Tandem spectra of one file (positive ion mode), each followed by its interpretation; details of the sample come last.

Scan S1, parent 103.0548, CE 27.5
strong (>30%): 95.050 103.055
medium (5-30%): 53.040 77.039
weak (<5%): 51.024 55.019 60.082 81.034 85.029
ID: Unassigned.

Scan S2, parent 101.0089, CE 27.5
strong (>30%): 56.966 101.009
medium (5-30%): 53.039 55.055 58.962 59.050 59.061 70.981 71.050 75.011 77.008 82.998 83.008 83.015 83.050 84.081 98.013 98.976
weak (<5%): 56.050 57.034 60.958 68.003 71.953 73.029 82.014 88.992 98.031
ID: Neutral losses: C3H6 to 58.962.

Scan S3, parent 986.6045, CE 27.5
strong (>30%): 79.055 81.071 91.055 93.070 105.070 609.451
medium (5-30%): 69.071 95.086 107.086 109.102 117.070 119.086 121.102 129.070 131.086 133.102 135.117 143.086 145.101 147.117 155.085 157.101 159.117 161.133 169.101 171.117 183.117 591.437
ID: Low-mass fragments fit 171.117 C13H15+, 161.133 C12H17+, 159.117 C12H15+, 147.117 C11H15+, 145.101 C11H13+, 143.086 C11H11+, 135.117 C10H15+, 133.102 C10H13+, 131.086 C10H11+, 129.070 C10H9+, 121.102 C9H13+, 119.086 C9H11+, 117.070 C9H9+, 109.102 C8H13+, 107.086 C8H11+, 105.070 C8H9+, 95.086 C7H11+, 93.070 C7H9+, 91.055 C7H7+. Often a marker: 91.055 (benzyl or tropylium); isomers are possible.

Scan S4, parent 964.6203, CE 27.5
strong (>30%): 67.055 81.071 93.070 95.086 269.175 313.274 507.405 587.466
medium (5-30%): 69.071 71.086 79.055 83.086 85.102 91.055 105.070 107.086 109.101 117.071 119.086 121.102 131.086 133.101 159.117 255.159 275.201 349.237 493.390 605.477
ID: Low-mass fragments fit 159.117 C12H15+, 133.101 C10H13+, 131.086 C10H11+, 121.102 C9H13+, 119.086 C9H11+, 117.071 C9H9+, 109.101 C8H13+, 107.086 C8H11+, 105.070 C8H9+, 95.086 C7H11+, 93.070 C7H9+, 91.055 C7H7+, 85.102 C6H13+, 83.086 C6H11+. Often a marker: 91.055 (benzyl or tropylium); isomers are possible.

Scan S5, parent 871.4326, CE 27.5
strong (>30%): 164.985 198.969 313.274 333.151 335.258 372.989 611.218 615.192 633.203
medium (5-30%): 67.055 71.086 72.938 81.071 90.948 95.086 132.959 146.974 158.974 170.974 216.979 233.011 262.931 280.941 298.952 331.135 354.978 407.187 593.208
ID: Low-mass fragments fit 95.086 C7H11+.

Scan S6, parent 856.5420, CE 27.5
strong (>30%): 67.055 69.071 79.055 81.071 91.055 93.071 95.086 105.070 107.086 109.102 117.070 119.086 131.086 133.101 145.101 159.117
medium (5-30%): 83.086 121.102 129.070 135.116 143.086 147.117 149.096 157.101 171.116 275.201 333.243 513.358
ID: Low-mass fragments fit 159.117 C12H15+, 157.101 C12H13+, 149.096 C10H13O+, 147.117 C11H15+, 145.101 C11H13+, 143.086 C11H11+, 133.101 C10H13+, 131.086 C10H11+, 129.070 C10H9+, 121.102 C9H13+, 119.086 C9H11+, 117.070 C9H9+, 109.102 C8H13+, 107.086 C8H11+, 105.070 C8H9+, 95.086 C7H11+, 93.071 C7H9+, 91.055 C7H7+. Often a marker: 91.055 (benzyl or tropylium); isomers are possible.

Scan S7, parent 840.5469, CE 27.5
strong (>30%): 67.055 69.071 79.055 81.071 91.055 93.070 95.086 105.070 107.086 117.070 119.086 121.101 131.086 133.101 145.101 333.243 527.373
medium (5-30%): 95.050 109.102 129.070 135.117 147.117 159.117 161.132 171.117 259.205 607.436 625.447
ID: Low-mass fragments fit 171.117 C13H15+, 159.117 C12H15+, 147.117 C11H15+, 145.101 C11H13+, 135.117 C10H15+, 133.101 C10H13+, 131.086 C10H11+, 129.070 C10H9+, 121.101 C9H13+, 119.086 C9H11+, 117.070 C9H9+, 109.102 C8H13+, 107.086 C8H11+, 105.070 C8H9+, 95.086 C7H11+, 95.050 C6H7O+, 93.070 C7H9+, 91.055 C7H7+. Often a marker: 91.055 (benzyl or tropylium); isomers are possible.

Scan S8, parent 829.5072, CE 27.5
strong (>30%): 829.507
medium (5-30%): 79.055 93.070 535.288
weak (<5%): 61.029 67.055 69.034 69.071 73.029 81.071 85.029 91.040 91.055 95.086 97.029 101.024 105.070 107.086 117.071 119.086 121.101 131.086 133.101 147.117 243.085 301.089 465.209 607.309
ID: Low-mass fragments fit 147.117 C11H15+, 133.101 C10H13+, 131.086 C10H11+, 121.101 C9H13+, 119.086 C9H11+, 117.071 C9H9+, 107.086 C8H11+, 105.070 C8H9+, 101.024 C4H5O3+, 97.029 C5H5O2+, 93.070 C7H9+, 91.055 C7H7+, 91.040 C3H7O3+. Often a marker: 91.055 (benzyl or tropylium); isomers are possible.

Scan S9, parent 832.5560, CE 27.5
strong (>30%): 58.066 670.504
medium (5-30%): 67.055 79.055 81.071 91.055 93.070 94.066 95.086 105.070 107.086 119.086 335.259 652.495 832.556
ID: Neutral losses: C6H10O5 to 670.504. Low-mass fragments fit 119.086 C9H11+, 107.086 C8H11+, 105.070 C8H9+, 95.086 C7H11+, 94.066 C6H8N+, 93.070 C7H9+, 91.055 C7H7+.

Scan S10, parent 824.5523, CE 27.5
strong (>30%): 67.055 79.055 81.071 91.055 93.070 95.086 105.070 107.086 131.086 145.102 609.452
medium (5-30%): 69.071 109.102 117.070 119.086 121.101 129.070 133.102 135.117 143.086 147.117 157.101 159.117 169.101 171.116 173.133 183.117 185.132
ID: Tentative composition C45H78NO12+. Estimated probability 0.51.
Peak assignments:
- 185.132 C14H17+
- 183.117 C14H15+
- 173.133 C13H17+
- 171.116 C13H15+
- 169.101 C13H13+
- 159.117 C12H15+
- 157.101 C12H13+
- 147.117 C11H15+
- 145.102 C11H13+
- 143.086 C11H11+
- 135.117 C10H15+
- 133.102 C10H13+
- 131.086 C10H11+
- 129.070 C10H9+
- 121.101 C9H13+
- 119.086 C9H11+
- 117.070 C9H9+
- 109.102 C8H13+
- 107.086 C8H11+
- 105.070 C8H9+
- 95.086 C7H11+
- 93.070 C7H9+
- 91.055 C7H7+
- 81.071 C6H9+
- 79.055 C6H7+
- 69.071 C5H9+
- 67.055 C5H7+

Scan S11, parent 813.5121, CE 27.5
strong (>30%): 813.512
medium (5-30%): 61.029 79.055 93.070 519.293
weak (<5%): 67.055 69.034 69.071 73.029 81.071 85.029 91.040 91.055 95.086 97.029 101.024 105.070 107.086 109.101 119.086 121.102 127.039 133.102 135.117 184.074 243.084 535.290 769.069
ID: Low-mass fragments fit 135.117 C10H15+, 133.102 C10H13+, 127.039 C6H7O3+, 121.102 C9H13+, 119.086 C9H11+, 109.101 C8H13+, 107.086 C8H11+, 105.070 C8H9+, 101.024 C4H5O3+, 95.086 C7H11+, 93.070 C7H9+, 91.055 C7H7+, 91.040 C3H7O3+, 79.055 C6H7+. Often a marker: 91.055 (benzyl or tropylium); isomers are possible.

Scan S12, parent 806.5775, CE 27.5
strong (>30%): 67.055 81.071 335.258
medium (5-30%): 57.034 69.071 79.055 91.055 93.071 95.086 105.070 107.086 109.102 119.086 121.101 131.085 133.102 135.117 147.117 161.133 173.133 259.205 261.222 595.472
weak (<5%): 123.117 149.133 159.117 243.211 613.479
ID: Low-mass fragments fit 173.133 C13H17+, 161.133 C12H17+, 147.117 C11H15+, 135.117 C10H15+, 133.102 C10H13+, 121.101 C9H13+, 119.086 C9H11+, 109.102 C8H13+, 107.086 C8H11+, 105.070 C8H9+, 95.086 C7H11+, 93.071 C7H9+, 91.055 C7H7+.

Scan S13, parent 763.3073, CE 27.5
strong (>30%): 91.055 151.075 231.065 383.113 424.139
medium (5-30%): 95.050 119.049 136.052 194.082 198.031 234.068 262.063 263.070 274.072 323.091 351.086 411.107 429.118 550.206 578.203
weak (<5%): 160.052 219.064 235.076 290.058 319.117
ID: Low-mass fragments fit 95.050 C6H7O+, 91.055 C7H7+. Often a marker: 91.055 (benzyl or tropylium); isomers are possible.

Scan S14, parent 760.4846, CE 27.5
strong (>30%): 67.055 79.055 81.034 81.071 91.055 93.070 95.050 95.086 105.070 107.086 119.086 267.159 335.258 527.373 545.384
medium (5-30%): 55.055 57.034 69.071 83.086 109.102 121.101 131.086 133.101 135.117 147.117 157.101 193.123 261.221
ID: Low-mass fragments fit 157.101 C12H13+, 147.117 C11H15+, 135.117 C10H15+, 133.101 C10H13+, 131.086 C10H11+, 121.101 C9H13+, 119.086 C9H11+, 109.102 C8H13+, 107.086 C8H11+, 105.070 C8H9+, 95.086 C7H11+, 95.050 C6H7O+, 93.070 C7H9+, 91.055 C7H7+. Often a marker: 91.055 (benzyl or tropylium); isomers are possible.

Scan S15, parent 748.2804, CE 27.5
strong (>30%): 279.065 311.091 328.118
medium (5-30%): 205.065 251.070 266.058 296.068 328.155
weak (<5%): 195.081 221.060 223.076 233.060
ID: Formula candidates: C36H46NO16+, score 0.13.

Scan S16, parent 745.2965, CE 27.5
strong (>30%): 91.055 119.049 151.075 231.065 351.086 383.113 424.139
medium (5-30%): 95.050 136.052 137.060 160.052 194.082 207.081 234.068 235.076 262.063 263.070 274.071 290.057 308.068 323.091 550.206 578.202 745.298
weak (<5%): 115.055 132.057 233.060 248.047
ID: Low-mass fragments fit 95.050 C6H7O+, 91.055 C7H7+. Often a marker: 91.055 (benzyl or tropylium); isomers are possible.

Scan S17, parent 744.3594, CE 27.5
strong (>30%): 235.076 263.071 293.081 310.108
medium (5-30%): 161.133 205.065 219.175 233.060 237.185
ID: Formula candidates: C39H54NO13+, score 0.47. Low-mass fragments fit 161.133 C12H17+.

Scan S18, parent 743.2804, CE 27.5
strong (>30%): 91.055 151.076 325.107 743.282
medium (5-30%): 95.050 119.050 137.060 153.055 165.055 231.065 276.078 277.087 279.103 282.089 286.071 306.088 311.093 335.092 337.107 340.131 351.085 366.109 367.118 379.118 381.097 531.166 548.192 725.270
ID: Formula candidates: C40H43N2O12+, score 0.16. Neutral losses: H2O to 725.270. Low-mass fragments fit 153.055 C8H9O3+, 151.076 C9H11O2+, 91.055 C7H7+. Often a marker: 91.055 (benzyl or tropylium); isomers are possible.

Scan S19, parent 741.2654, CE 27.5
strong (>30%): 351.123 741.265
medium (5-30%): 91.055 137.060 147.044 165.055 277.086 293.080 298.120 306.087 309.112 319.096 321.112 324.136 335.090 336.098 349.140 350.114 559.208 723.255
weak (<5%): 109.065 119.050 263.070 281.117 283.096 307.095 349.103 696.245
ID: Neutral losses: H2O to 723.255, CH3NO to 696.245. Low-mass fragments fit 109.065 C7H9O+, 91.055 C7H7+. Often a marker: 91.055 (benzyl or tropylium); isomers are possible.

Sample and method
Species named by the depositors: Laurus nobilis
MS platform: Q Exactive
Title: Reference metabolome of Laurus nobilis, several tissues, redundant spectra removed
